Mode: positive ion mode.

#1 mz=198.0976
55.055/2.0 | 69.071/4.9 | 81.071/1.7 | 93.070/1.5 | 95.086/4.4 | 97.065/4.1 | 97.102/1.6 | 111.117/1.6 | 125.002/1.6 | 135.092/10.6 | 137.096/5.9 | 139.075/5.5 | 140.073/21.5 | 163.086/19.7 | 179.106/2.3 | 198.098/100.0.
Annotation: No confident formula. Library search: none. RT 2.7 min.

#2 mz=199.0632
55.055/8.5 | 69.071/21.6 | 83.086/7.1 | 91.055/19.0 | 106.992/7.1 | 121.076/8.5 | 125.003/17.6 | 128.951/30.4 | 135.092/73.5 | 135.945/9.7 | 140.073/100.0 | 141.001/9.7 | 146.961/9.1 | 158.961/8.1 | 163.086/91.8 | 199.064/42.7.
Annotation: Losses from the precursor: HCl to 163.086. Low-mass fragments fit 135.092 C8H11N2+, 121.076 C7H9N2+, 83.086 C6H11+. No confident formula. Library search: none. RT 2.7 min.

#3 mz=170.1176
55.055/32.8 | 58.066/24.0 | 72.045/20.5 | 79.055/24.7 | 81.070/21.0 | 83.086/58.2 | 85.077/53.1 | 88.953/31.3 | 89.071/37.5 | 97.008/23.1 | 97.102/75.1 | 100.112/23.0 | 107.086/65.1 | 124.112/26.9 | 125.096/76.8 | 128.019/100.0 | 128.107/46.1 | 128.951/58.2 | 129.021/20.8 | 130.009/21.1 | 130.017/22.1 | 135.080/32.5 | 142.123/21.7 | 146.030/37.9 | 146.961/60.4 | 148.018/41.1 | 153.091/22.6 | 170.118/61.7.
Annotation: Composition C9H16NO2+; not identified further. RT 2.6 min.
Fragment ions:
170.118 C9H16NO2+ (precursor)
153.091 C9H13O2+
142.123 C8H16NO+
135.080 C9H11O+
128.107 C7H14NO+
125.096 C8H13O+
124.112 C8H14N+
107.086 C8H11+
100.112 C6H14N+
97.102 C7H13+
83.086 C6H11+
81.070 C6H9+
79.055 C6H7+
72.045 C3H6NO+
58.066 C3H8N+
55.055 C4H7+

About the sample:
Organism listed for the study: Water
Material: drinking water passive sampler extract
Method: in-house method, reversed-phase LC-HRMS
Repository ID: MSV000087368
